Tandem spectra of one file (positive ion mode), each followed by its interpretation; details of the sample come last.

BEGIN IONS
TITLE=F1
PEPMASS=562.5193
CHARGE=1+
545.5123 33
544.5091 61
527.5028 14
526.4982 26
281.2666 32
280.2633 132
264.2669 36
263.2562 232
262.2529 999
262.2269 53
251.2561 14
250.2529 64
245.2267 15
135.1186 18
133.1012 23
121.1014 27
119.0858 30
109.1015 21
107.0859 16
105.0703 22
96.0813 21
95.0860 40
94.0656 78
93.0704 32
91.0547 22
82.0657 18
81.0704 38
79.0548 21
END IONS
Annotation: Likely the lipid Cer 36:3;O2 (C36H67NO3, [M+H]+). It comes off at 7.2 min.

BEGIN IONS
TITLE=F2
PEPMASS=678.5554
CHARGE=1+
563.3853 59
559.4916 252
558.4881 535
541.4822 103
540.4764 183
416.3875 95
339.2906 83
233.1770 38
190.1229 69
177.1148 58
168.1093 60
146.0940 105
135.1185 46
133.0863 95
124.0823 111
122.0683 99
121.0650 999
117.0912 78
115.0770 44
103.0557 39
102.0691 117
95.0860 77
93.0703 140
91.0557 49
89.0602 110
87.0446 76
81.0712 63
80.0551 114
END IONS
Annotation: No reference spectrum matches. Formula: undetermined. Small ions: 121.0650 C8H9O+, 93.0703 C7H9+, 89.0602 C4H9O2+. It comes off at 7.2 min.

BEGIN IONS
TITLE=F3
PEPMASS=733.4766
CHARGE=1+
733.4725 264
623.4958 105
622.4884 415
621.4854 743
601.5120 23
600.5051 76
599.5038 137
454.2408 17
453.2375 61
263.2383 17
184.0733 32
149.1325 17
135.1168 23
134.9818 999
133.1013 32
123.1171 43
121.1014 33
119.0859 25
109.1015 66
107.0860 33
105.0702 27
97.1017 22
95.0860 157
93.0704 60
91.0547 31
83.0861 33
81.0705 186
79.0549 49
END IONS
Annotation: [M+Na]+ of C40H71O8P; a weak lead is CCCCCC=CCC=CCCCCCCCC(=O)OCC(COP(=O)(O)OC)OC(=O)CCCCCCCC=CCC=CCCCCC or something close to it. This scan alone may not settle the call. It comes off at 7.2 min.
Candidates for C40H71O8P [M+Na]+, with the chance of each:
- CCCCCC=CCC=CCCCCCCCC(=O)OCC(COP(=O)(O)OC)OC(=O)CCCCCCCC=CCC=CCCCCC (58%)
- CCC=CCC=CCC=CCCCCCCCCCC(=O)OC(COC(=O)CCCCCCCC=CCCCCCC)COP(=O)(O)OC (3%)
- none of these (39%)

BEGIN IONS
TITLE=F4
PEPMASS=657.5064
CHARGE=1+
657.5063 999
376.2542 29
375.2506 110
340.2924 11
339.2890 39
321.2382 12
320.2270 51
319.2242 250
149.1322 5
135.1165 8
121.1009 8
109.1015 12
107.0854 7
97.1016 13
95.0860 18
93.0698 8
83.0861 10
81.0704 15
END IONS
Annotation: Best ion formula, uncertain: C39H70NaO6+. It comes off at 7.3 min.

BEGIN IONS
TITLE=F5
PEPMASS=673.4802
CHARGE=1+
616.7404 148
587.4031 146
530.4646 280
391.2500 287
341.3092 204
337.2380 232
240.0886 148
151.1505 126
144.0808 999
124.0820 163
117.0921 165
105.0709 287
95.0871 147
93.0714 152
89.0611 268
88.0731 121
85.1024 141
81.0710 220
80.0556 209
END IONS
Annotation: Best ion formula, uncertain: C37H70O8P+. This ion alone may not settle the call. It comes off at 7.3 min.

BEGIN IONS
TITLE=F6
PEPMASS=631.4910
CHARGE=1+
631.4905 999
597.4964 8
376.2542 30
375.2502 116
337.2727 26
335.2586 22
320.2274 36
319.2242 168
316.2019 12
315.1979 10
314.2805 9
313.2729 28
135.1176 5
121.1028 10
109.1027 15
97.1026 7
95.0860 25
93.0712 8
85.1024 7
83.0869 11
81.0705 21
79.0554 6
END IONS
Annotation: Best ion formula, uncertain: C37H68NaO6+. It comes off at 7.3 min.

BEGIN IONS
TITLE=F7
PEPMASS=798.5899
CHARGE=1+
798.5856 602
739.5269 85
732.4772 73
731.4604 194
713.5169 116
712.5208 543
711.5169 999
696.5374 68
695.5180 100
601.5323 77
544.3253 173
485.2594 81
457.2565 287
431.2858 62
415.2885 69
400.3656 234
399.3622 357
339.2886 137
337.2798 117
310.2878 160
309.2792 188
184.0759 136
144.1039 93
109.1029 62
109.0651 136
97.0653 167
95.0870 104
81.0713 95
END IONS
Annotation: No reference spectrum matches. Formula: undetermined. Small ions: 109.0651 C7H9O+, 97.0653 C6H9O+. It comes off at 7.3 min.

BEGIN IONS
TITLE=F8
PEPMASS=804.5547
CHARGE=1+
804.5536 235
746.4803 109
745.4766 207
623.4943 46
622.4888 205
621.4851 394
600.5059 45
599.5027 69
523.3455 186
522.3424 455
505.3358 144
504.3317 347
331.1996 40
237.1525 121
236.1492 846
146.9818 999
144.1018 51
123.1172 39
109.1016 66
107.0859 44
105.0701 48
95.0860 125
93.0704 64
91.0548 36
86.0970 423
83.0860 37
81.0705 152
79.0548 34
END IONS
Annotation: Likely formula C44H80NO8P ([M+Na]+, ion C44H80NNaO8P+). This scan alone may not settle the call. It comes off at 7.3 min.

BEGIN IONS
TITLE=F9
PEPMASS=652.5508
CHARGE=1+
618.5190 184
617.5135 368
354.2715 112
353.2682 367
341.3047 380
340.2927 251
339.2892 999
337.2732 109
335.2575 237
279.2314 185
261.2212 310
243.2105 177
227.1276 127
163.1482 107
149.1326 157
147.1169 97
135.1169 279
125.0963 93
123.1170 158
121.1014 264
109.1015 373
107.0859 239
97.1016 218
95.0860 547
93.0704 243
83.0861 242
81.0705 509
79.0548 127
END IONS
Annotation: Best ion formula, uncertain: C39H74NO6+. It comes off at 7.3 min.

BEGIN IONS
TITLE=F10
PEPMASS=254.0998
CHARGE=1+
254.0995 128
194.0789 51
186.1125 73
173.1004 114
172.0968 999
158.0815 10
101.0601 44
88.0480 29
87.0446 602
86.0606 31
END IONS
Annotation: [M+Na]+ of C10H17NO5; best candidate, uncertain: 2-[acetyl(2-acetyloxyethyl)amino]ethyl acetate, CC(=O)OCCN(CCOC(C)=O)C(C)=O. It comes off at 7.3 min.
Candidates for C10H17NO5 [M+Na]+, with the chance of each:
- 2-[acetyl(2-acetyloxyethyl)amino]ethyl acetate, CC(=O)OCCN(CCOC(C)=O)C(C)=O (65%)
- none of these (35%)

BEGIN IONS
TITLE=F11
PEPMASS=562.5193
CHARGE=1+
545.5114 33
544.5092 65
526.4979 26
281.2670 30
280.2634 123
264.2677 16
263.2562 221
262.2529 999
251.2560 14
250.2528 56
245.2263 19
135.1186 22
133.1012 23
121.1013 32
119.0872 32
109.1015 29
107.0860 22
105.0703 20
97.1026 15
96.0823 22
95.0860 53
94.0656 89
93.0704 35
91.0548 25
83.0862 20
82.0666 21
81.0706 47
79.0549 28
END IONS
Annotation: Likely the lipid Cer 36:3;O2 (C36H67NO3, [M+H]+). It comes off at 7.3 min.

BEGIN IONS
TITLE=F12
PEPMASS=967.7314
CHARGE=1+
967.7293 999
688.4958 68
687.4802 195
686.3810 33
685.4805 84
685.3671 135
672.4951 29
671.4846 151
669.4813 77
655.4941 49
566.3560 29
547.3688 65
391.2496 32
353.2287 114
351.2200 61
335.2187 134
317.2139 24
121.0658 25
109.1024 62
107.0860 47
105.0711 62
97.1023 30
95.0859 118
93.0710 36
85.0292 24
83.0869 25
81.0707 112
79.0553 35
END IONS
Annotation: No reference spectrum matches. Formula: undetermined. Small ions: 107.0860 C8H11+, 95.0859 C7H11+, 81.0707 C6H9+. It comes off at 7.3 min.

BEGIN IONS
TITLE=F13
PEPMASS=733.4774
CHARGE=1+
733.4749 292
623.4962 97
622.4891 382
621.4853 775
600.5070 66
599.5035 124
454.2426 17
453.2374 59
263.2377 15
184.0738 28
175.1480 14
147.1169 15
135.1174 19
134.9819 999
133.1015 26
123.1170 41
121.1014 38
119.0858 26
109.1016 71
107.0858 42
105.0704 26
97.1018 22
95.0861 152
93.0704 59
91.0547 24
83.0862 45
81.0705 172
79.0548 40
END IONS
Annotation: [M+Na]+ of C40H71O8P; a weak lead is CCCCCC=CCC=CCCCCCCCC(=O)OCC(COP(=O)(O)OC)OC(=O)CCCCCCCC=CCC=CCCCCC or something close to it. It comes off at 7.3 min.
Candidates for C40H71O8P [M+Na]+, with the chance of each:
- CCCCCC=CCC=CCCCCCCCC(=O)OCC(COP(=O)(O)OC)OC(=O)CCCCCCCC=CCC=CCCCCC (61%)
- CCC=CCC=CCC=CCCCCCCCCCC(=O)OC(COC(=O)CCCCCCCC=CCCCCCC)COP(=O)(O)OC (4%)
- none of these (35%)

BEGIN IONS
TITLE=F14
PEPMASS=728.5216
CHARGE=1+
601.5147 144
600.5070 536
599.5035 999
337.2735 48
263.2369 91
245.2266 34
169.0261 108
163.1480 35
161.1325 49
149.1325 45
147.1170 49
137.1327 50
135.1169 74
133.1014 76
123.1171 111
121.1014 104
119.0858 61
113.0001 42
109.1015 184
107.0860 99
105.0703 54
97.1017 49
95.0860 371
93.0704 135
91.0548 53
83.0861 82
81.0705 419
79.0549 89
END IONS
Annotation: [M+NH4]+ of C40H71O8P; probably CCCCCC=CCC=CCCCCCCCC(=O)OCC(COP(=O)(O)OC)OC(=O)CCCCCCCC=CCC=CCCCCC or a near isomer. It comes off at 7.4 min.
Candidates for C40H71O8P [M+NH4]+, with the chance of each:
- CCCCCC=CCC=CCCCCCCCC(=O)OCC(COP(=O)(O)OC)OC(=O)CCCCCCCC=CCC=CCCCCC (72%)
- CCC=CCC=CCC=CCCCCCCCCCC(=O)OC(COC(=O)CCCCCCCC=CCCCCCC)COP(=O)(O)OC (3%)
- none of these (25%)

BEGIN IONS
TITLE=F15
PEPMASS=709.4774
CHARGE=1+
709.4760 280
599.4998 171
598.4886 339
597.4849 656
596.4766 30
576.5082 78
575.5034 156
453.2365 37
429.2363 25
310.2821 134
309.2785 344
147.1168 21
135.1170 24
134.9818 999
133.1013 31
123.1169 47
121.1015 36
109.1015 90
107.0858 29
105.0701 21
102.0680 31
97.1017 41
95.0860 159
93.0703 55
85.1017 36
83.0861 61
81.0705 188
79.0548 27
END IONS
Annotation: [M+Na]+ of C38H71O8P; a weak lead is CCCCCC=CCC=CCCCCCCCCCC(=O)OC(COC(=O)CCCCCCCCCCCCC)COP(=O)(O)OC or something close to it. Class: Glycerophospholipids. It comes off at 7.4 min.
Candidates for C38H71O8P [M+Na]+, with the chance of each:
- CCCCCC=CCC=CCCCCCCCC(=O)OC(COC(=O)CCCCCCCCCCCCCCC)COP(=O)(O)OC (21%)
- CCCC=CCC=CCCCCCCCC(=O)OC(COC(=O)CCCCCCCCCCCCCCCCC)COP(=O)(O)OC (4%)
- CCCCCC=CCC=CCCCCCCCCCC(=O)OC(COC(=O)CCCCCCCCCCCCC)COP(=O)(O)OC (3%)
- CCCCCCC=CCC=CCCCCCCCC(=O)OC(COC(=O)CCCCCCCCCCCCCC)COP(=O)(O)OC (3%)
- none of these (69%)

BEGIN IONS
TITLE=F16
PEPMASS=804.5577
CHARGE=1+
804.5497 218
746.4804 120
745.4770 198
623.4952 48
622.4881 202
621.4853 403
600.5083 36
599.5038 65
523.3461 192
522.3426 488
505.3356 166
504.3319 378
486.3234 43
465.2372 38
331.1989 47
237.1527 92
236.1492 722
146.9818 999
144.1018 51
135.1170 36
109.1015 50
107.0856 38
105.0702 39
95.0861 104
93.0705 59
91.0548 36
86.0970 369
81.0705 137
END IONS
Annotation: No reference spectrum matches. Formula: undetermined. Small ions: 95.0861 C7H11+, 86.0970 C5H12N+, 81.0705 C6H9+. It comes off at 7.4 min.

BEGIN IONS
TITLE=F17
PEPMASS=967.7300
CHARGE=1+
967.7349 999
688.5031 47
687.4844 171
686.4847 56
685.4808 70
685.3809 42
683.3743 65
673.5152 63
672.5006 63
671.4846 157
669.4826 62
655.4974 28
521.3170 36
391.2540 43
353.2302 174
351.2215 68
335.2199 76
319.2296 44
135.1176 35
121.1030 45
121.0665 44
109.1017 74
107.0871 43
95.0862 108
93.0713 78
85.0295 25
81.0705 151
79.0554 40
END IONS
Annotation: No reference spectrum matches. Formula: undetermined. Small ions: 109.1017 C8H13+, 95.0862 C7H11+, 81.0705 C6H9+. It comes off at 7.4 min.

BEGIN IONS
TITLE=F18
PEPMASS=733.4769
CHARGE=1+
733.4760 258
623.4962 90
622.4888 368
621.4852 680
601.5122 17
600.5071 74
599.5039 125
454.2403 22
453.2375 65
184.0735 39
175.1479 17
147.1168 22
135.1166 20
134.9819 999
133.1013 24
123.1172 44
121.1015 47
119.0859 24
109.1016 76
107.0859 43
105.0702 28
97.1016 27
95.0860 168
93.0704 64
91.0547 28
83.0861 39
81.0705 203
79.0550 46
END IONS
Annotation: [M+Na]+ of C40H71O8P; a weak lead is CCCCCC=CCC=CCCCCCCCC(=O)OCC(COP(=O)(O)OC)OC(=O)CCCCCCCC=CCC=CCCCCC or something close to it. This scan alone may not settle the call. It comes off at 7.4 min.
Candidates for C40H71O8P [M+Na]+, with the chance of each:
- CCCCCC=CCC=CCCCCCCCC(=O)OCC(COP(=O)(O)OC)OC(=O)CCCCCCCC=CCC=CCCCCC (57%)
- CCC=CCC=CCC=CCCCCCCCCCC(=O)OC(COC(=O)CCCCCCCC=CCCCCCC)COP(=O)(O)OC (3%)
- none of these (40%)

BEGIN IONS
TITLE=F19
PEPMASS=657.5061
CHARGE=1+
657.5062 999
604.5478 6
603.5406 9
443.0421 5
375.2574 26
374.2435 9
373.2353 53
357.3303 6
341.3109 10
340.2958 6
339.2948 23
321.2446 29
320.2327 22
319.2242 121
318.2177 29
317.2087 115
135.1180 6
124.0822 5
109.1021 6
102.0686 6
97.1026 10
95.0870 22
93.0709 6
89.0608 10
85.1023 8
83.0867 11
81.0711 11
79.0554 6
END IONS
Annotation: Likely formula C39H70O6 ([M+Na]+, ion C39H70NaO6+). Class: Glycerolipids. It comes off at 7.5 min.

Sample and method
Species: Zea mays
Acquired on: Q-Exactive
Health: healthy
Method: Q-Exactive LC-MS/MS
Title: 3D-Maize I
Repository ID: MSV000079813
